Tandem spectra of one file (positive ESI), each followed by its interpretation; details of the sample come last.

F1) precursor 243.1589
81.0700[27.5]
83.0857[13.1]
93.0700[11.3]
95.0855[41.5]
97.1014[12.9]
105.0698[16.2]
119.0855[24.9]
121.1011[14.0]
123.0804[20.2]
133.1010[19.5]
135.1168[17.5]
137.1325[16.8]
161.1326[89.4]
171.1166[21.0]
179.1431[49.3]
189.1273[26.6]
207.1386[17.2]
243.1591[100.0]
Tentatively the lipid FA 13:2;O2 (C13H22O4, [M+H]+). Retention time: 4.5 min.
Annotated peaks: 243.1591 = C13H23O4+ (precursor); 207.1386 = C13H19O2+ loss of 2 H2O; 189.1273 = C13H17O+ loss of 3 H2O; 179.1431 = C12H19O+ loss of CH2O2 + H2O; 171.1166 = C13H15+ loss of H8O4; 161.1326 = C12H17+ loss of CH6O4; 137.1325 = C10H17+ loss of C3H6O4; 135.1168 = C10H15+ loss of C3H8O4; 133.1010 = C10H13+ loss of C3H10O4; 123.0804 = C8H11O+ loss of C5H12O3; 121.1011 = C9H13+ loss of C4H10O4; 119.0855 = C9H11+ loss of C4H12O4; 105.0698 = C8H9+ loss of C5H14O4; 97.1014 = C7H13+ loss of C6H10O4; 95.0855 = C7H11+ loss of C6H12O4; 93.0700 = C7H9+ loss of C6H14O4; 83.0857 = C6H11+ loss of C7H12O4; 81.0700 = C6H9+ loss of C7H14O4

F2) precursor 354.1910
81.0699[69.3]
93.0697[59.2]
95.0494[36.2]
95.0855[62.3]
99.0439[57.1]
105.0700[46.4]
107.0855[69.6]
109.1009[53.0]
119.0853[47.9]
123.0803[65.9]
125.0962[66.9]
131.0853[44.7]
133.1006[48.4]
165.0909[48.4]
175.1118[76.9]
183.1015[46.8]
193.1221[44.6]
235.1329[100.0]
Best ion formula, uncertain: C18H28NO6+. Retention time: 4.5 min.
Annotated peaks: 235.1329 = C14H19O3+ loss of C4H9NO3; 193.1221 = C12H17O2+ loss of C6H11NO4; 183.1015 = C10H15O3+ loss of C8H13NO3; 175.1118 = C12H15O+ loss of C6H13NO5; 165.0909 = C10H13O2+ loss of C8H15NO4; 133.1006 = C10H13+; 131.0853 = C10H11+; 125.0962 = C8H13O+; 123.0803 = C8H11O+; 119.0853 = C9H11+; 109.1009 = C8H13+; 107.0855 = C8H11+; 105.0700 = C8H9+; 99.0439 = C5H7O2+; 95.0855 = C7H11+; 95.0494 = C6H7O+; 93.0697 = C7H9+; 81.0699 = C6H9+

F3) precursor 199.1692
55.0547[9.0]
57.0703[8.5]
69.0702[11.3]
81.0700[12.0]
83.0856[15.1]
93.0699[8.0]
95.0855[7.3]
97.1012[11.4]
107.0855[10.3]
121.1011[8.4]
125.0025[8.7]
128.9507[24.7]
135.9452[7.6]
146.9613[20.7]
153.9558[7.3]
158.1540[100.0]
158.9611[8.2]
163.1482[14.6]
Composition C12H23O2+; not identified further. Much of the strong signal is not assigned to this ion. Retention time: 4.6 min.

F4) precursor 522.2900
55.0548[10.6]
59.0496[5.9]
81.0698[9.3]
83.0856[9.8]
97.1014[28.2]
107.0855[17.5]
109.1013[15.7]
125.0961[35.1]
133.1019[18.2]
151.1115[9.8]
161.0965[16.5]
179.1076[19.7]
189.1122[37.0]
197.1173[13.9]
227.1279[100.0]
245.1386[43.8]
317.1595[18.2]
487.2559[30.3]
Best ion formula, uncertain: C24H44NO11+. Retention time: 4.4 min.
Annotated peaks: 487.2559 = C24H39O10+ loss of H2O + NH3; 317.1595 = C15H25O7+; 245.1386 = C12H21O5+; 227.1279 = C12H19O4+; 197.1173 = C11H17O3+; 189.1122 = C9H17O4+; 179.1076 = C11H15O2+; 161.0965 = C11H13O+; 151.1115 = C10H15O+; 133.1019 = C10H13+; 125.0961 = C8H13O+; 109.1013 = C8H13+; 107.0855 = C8H11+; 97.1014 = C7H13+; 83.0856 = C6H11+; 81.0698 = C6H9+; 59.0496 = C3H7O+; 55.0548 = C4H7+

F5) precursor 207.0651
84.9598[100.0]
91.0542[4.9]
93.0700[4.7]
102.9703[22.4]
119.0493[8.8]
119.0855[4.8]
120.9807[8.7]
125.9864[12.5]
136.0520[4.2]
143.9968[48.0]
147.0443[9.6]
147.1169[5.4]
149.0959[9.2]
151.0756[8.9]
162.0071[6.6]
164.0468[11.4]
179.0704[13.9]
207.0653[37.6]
Composition C11H11O4+; not identified further. Much of the strong signal is not assigned to this ion. Retention time: 4.5 min.

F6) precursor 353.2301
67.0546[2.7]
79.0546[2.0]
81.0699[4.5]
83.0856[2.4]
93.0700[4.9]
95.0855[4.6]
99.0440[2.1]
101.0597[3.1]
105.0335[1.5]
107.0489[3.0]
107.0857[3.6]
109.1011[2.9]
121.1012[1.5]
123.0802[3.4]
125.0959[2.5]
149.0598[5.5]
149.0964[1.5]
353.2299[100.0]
Best ion formula, uncertain: C20H33O5+. This spectrum alone may not be enough to confirm it. Retention time: 4.7 min.
Annotated peaks: 353.2299 = C20H33O5+ (precursor); 149.0964 = C10H13O+; 149.0598 = C9H9O2+; 125.0959 = C8H13O+; 123.0802 = C8H11O+; 121.1012 = C9H13+; 109.1011 = C8H13+; 107.0857 = C8H11+; 107.0489 = C7H7O+; 105.0335 = C7H5O+; 101.0597 = C5H9O2+; 99.0440 = C5H7O2+; 95.0855 = C7H11+; 93.0700 = C7H9+; 83.0856 = C6H11+; 81.0699 = C6H9+; 79.0546 = C6H7+; 67.0546 = C5H7+

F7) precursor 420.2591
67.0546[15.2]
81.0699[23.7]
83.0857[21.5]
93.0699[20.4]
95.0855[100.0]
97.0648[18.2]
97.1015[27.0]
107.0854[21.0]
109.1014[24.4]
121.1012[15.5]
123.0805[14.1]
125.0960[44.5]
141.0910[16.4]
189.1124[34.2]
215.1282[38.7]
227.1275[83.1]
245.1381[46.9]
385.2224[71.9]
Best ion formula, uncertain: C20H38NO8+. Retention time: 4.5 min.
Annotated peaks: 385.2224 = C20H33O7+ loss of H2O + NH3; 245.1381 = C12H21O5+ loss of C8H17NO3; 227.1275 = C12H19O4+ loss of C8H19NO4; 215.1282 = C11H19O4+; 189.1124 = C9H17O4+; 141.0910 = C8H13O2+; 125.0960 = C8H13O+; 123.0805 = C8H11O+; 121.1012 = C9H13+; 109.1014 = C8H13+; 107.0854 = C8H11+; 97.1015 = C7H13+; 97.0648 = C6H9O+; 95.0855 = C7H11+; 93.0699 = C7H9+; 83.0857 = C6H11+; 81.0699 = C6H9+; 67.0546 = C5H7+

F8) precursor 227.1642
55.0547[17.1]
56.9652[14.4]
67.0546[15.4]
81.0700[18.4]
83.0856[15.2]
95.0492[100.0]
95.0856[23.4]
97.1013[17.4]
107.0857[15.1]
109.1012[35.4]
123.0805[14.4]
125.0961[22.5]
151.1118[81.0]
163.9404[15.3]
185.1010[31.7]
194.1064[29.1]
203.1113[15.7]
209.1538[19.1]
Likely formula C13H22O3 ([M+H]+, ion C13H23O3+). Retention time: 4.7 min.
Annotated peaks: 209.1538 = C13H21O2+ loss of H2O; 151.1118 = C10H15O+ loss of C3H8O2; 125.0961 = C8H13O+ loss of C5H10O2; 123.0805 = C8H11O+ loss of C5H12O2; 109.1012 = C8H13+ loss of C5H10O3; 107.0857 = C8H11+ loss of C5H12O3; 97.1013 = C7H13+ loss of C6H10O3; 95.0856 = C7H11+ loss of C6H12O3; 95.0492 = C6H7O+ loss of C7H16O2; 83.0856 = C6H11+ loss of C7H12O3; 81.0700 = C6H9+ loss of C7H14O3; 67.0546 = C5H7+ loss of C8H16O3; 55.0547 = C4H7+ loss of C9H16O3

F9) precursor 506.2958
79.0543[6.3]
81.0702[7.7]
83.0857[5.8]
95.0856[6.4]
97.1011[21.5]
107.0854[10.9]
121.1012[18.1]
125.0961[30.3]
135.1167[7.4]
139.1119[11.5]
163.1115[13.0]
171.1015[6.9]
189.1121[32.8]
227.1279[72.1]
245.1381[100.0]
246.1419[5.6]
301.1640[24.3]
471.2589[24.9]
Best ion formula, uncertain: C24H44NO10+. Retention time: 4.6 min.
Annotated peaks: 471.2589 = C24H39O9+ loss of H2O + NH3; 301.1640 = C15H25O6+; 245.1381 = C12H21O5+; 227.1279 = C12H19O4+; 189.1121 = C9H17O4+; 171.1015 = C9H15O3+; 163.1115 = C11H15O+; 139.1119 = C9H15O+; 135.1167 = C10H15+; 125.0961 = C8H13O+; 121.1012 = C9H13+; 107.0854 = C8H11+; 97.1011 = C7H13+; 95.0856 = C7H11+; 83.0857 = C6H11+; 81.0702 = C6H9+; 79.0543 = C6H7+

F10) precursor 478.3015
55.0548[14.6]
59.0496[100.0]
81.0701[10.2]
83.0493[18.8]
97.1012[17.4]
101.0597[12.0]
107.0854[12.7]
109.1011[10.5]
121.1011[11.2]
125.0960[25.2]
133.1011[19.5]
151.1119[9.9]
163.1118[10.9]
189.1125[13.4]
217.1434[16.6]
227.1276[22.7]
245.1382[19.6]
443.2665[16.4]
Best ion formula, uncertain: C23H44NO9+. A better scan would help confirm this. Retention time: 4.4 min.
Annotated peaks: 443.2665 = C23H39O8+ loss of H2O + NH3; 245.1382 = C12H21O5+; 227.1276 = C12H19O4+; 217.1434 = C11H21O4+; 189.1125 = C9H17O4+; 163.1118 = C11H15O+; 151.1119 = C10H15O+; 133.1011 = C10H13+; 125.0960 = C8H13O+; 121.1011 = C9H13+; 109.1011 = C8H13+; 107.0854 = C8H11+; 101.0597 = C5H9O2+; 97.1012 = C7H13+; 83.0493 = C5H7O+; 81.0701 = C6H9+; 59.0496 = C3H7O+; 55.0548 = C4H7+

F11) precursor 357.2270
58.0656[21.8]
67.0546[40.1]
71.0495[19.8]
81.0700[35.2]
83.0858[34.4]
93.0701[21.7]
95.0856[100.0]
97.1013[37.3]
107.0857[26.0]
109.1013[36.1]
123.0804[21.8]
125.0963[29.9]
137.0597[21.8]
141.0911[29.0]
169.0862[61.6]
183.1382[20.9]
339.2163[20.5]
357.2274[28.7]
Likely formula C19H32O6 ([M+H]+, ion C19H33O6+). A better scan would help confirm this. Retention time: 4.5 min.
Annotated peaks: 357.2274 = C19H33O6+ (precursor); 339.2163 = C19H31O5+ loss of H2O; 183.1382 = C11H19O2+ loss of C8H14O4; 169.0862 = C9H13O3+ loss of C10H20O3; 141.0911 = C8H13O2+; 137.0597 = C8H9O2+; 125.0963 = C8H13O+; 123.0804 = C8H11O+; 109.1013 = C8H13+; 107.0857 = C8H11+; 97.1013 = C7H13+; 95.0856 = C7H11+; 93.0701 = C7H9+; 83.0858 = C6H11+; 81.0700 = C6H9+; 71.0495 = C4H7O+; 67.0546 = C5H7+

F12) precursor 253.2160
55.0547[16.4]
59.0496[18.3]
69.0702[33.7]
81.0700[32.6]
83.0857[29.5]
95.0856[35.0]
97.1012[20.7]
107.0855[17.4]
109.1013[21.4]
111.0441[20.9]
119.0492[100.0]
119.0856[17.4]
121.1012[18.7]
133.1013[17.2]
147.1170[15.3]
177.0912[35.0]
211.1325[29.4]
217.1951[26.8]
Composition C16H29O2+; not identified further. Likely class: Fatty Acyls. Retention time: 4.7 min.
Annotated peaks: 217.1951 = C16H25+ loss of 2 H2O; 133.1013 = C10H13+ loss of C6H16O2; 121.1012 = C9H13+ loss of C7H16O2; 119.0856 = C9H11+ loss of C7H18O2; 111.0441 = C6H7O2+ loss of C10H22; 109.1013 = C8H13+ loss of C8H16O2; 107.0855 = C8H11+ loss of C8H18O2; 97.1012 = C7H13+ loss of C9H16O2; 95.0856 = C7H11+ loss of C9H18O2; 83.0857 = C6H11+ loss of C10H18O2; 81.0700 = C6H9+ loss of C10H20O2; 69.0702 = C5H9+ loss of C11H20O2; 59.0496 = C3H7O+ loss of C13H22O; 55.0547 = C4H7+ loss of C12H22O2

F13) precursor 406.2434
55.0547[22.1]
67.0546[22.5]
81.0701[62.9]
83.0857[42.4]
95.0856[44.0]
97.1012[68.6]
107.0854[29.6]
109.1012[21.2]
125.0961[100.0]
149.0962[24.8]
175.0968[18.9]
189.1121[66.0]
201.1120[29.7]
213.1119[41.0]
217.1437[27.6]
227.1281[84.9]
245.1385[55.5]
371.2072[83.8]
Formula candidates: C19H36NO8+ (100% of fragment height). If right, neutral C19H32O8, [M+NH4]+. Under C19H36NO8+: fragment formulas: 371.2072 C19H31O7+, 245.1385 C12H21O5+, 227.1281 C12H19O4+, 217.1437 C11H21O4+, 213.1119 C11H17O4+, 201.1120 C10H17O4+, 189.1121 C9H17O4+, 175.0968 C8H15O4+, 149.0962 C10H13O+, 125.0961 C8H13O+, 109.1012 C8H13+, 107.0854 C8H11+, 97.1012 C7H13+, 95.0856 C7H11+, 83.0857 C6H11+, 81.0701 C6H9+, 67.0546 C5H7+, 55.0547 C4H7+. Neutral losses: H2O + NH3 to 371.2072. Retention time: 4.4 min.

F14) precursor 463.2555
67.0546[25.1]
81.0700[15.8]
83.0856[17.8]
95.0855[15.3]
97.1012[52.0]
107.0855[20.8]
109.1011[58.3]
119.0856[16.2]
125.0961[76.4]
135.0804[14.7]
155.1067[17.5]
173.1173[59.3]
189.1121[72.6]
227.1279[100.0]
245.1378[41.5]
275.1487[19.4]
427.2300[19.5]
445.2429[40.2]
Formula candidates: C22H39O10+ (96% of fragment height); C23H35N4O6+ (96% of fragment height). If right, neutral C22H38O10, [M+H]+. Under C22H39O10+: fragments: 445.2429 C22H37O9+, 275.1487 C13H23O6+, 245.1378 C12H21O5+, 227.1279 C12H19O4+, 189.1121 C9H17O4+, 173.1173 C9H17O3+, 155.1067 C9H15O2+, 135.0804 C9H11O+, 125.0961 C8H13O+, 119.0856 C9H11+, 109.1011 C8H13+, 107.0855 C8H11+, 97.1012 C7H13+, 95.0855 C7H11+, 83.0856 C6H11+, 81.0700 C6H9+, 67.0546 C5H7+. Retention time: 4.4 min.

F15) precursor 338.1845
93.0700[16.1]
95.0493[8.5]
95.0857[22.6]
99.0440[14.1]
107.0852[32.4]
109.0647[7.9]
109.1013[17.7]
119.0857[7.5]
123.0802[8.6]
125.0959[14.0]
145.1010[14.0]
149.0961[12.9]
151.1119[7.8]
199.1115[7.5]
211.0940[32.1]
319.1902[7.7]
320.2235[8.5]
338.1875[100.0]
Small ions: 151.1119 C10H15O+, 145.1010 C11H13+, 119.0857 C9H11+, 109.1013 C8H13+, 107.0852 C8H11+, 95.0857 C7H11+, 95.0493 C6H7O+, 93.0700 C7H9+. Retention time: 4.6 min.

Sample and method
Source: Homo sapiens
Mass spectrometer: Q Exactive
Dose: 1 mg feces
Material: feces
Method: C18 RP-UHPLC Q Exactive positive
Title: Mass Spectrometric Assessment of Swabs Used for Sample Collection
